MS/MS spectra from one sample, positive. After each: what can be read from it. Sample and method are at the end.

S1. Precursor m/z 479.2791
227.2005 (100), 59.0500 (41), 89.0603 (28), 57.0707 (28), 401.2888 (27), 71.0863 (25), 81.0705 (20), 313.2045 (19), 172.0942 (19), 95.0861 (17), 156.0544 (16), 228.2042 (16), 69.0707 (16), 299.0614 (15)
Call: Small ions: 95.0861 C7H11+, 89.0603 C4H9O2+, 81.0705 C6H9+, 71.0863 C5H11+, 69.0707 C5H9+, 59.0500 C3H7O+, 57.0707 C4H9+. No confident formula. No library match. RT = 29.4 min

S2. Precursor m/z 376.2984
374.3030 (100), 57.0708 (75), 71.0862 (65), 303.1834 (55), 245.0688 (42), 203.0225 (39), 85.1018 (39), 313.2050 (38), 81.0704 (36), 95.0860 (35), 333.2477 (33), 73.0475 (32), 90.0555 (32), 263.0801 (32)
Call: Small ions: 95.0860 C7H11+, 90.0555 C3H8NO2+, 85.1018 C6H13+, 81.0704 C6H9+, 71.0862 C5H11+. No confident formula. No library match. RT = 29.4 min

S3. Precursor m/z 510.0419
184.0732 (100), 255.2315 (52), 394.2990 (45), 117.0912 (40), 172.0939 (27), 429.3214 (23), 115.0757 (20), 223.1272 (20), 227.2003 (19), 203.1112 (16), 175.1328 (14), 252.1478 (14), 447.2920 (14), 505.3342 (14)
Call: Small ions: 117.0912 C6H13O2+, 115.0757 C6H11O2+. No confident formula. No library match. RT = 29.4 min

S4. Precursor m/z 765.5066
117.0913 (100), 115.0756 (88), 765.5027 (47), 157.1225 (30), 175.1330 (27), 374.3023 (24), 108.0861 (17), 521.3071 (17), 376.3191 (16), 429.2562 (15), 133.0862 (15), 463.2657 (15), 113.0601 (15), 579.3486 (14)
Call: Small ions: 133.0862 C6H13O3+, 117.0913 C6H13O2+, 115.0756 C6H11O2+, 113.0601 C6H9O2+. No confident formula. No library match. RT = 29.5 min

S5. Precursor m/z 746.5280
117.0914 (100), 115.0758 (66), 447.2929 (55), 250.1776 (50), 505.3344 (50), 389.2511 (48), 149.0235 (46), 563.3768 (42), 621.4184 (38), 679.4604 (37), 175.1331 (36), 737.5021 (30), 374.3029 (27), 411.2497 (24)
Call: Small ions: 117.0914 C6H13O2+, 115.0758 C6H11O2+. No confident formula. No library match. RT = 29.5 min

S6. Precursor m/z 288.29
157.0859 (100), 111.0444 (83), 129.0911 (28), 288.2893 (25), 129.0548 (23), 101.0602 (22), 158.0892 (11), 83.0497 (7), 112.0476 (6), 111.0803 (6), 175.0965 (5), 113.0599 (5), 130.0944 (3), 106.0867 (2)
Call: Small ions: 83.0497 C5H7O+. No confident formula. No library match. RT = 29.5 min

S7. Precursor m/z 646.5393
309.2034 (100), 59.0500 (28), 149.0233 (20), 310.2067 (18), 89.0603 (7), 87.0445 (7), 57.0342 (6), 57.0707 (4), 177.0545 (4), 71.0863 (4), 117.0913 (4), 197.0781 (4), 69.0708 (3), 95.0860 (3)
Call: Small ions: 89.0603 C4H9O2+, 87.0445 C4H7O2+, 59.0500 C3H7O+, 57.0342 C3H5O+. No confident formula. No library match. RT = 29.5 min

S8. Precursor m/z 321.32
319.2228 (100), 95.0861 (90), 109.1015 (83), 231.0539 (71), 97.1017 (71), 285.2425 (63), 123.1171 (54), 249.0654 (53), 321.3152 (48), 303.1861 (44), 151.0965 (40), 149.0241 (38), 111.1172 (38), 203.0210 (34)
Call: Small ions: 111.1172 C8H15+, 109.1015 C8H13+, 97.1017 C7H13+, 95.0861 C7H11+. No confident formula. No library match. RT = 29.5 min

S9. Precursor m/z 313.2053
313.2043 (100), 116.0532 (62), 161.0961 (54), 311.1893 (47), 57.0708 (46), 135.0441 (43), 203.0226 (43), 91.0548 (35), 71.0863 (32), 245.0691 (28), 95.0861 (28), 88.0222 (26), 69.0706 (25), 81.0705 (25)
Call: Small ions: 95.0861 C7H11+, 91.0548 C7H7+, 81.0705 C6H9+, 71.0863 C5H11+, 69.0706 C5H9+. No confident formula. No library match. RT = 29.5 min

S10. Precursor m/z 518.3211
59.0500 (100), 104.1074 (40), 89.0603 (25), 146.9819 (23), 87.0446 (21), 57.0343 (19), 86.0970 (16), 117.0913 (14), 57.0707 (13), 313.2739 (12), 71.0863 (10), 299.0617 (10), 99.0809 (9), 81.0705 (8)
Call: Small ions: 117.0913 C6H13O2+, 104.1074 C5H14NO+, 99.0809 C6H11O+, 89.0603 C4H9O2+, 87.0446 C4H7O2+, 86.0970 C5H12N+, 81.0705 C6H9+, 71.0863 C5H11+, 59.0500 C3H7O+, 57.0343 C3H5O+. No confident formula. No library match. RT = 29.5 min

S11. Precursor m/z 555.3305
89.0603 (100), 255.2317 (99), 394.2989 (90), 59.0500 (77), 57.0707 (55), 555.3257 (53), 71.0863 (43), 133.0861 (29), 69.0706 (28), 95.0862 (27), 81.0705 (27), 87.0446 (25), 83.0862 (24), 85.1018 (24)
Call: Small ions: 133.0861 C6H13O3+, 95.0862 C7H11+, 89.0603 C4H9O2+, 87.0446 C4H7O2+, 85.1018 C6H13+, 83.0862 C6H11+, 81.0705 C6H9+, 71.0863 C5H11+, 69.0706 C5H9+, 59.0500 C3H7O+, 57.0707 C4H9+. No confident formula. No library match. RT = 29.5 min

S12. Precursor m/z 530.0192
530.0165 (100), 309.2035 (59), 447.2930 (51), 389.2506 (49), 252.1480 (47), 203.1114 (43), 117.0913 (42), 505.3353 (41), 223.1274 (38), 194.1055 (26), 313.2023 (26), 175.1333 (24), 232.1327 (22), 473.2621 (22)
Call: Small ions: 117.0913 C6H13O2+. No confident formula. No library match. RT = 29.5 min

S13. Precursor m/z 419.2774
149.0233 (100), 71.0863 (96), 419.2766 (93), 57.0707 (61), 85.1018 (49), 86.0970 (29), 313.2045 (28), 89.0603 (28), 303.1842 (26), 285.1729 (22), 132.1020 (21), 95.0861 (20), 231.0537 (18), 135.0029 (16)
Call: Small ions: 95.0861 C7H11+, 89.0603 C4H9O2+, 86.0970 C5H12N+, 85.1018 C6H13+, 71.0863 C5H11+, 57.0707 C4H9+. No confident formula. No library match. RT = 29.5 min

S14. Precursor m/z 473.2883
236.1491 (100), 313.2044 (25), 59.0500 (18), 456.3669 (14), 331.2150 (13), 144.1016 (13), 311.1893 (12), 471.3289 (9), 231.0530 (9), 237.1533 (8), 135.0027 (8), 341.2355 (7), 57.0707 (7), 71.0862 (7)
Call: Small ions: 71.0862 C5H11+, 59.0500 C3H7O+, 57.0707 C4H9+. No confident formula. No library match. RT = 29.5 min

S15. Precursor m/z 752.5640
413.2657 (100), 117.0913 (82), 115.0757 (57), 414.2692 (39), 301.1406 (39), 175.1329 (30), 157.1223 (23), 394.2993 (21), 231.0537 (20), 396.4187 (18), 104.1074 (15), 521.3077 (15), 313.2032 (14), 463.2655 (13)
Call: Small ions: 117.0913 C6H13O2+, 115.0757 C6H11O2+, 104.1074 C5H14NO+. No confident formula. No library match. RT = 29.5 min

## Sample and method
Species: Theonella swinhoei
Instrument: Q Exactive
Study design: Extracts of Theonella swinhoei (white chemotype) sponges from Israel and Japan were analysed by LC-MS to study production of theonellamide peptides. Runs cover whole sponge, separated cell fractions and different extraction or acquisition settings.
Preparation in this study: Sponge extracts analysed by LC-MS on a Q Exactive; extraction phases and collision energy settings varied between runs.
Study: Theonella swinhoei (white chemotype)
Accession: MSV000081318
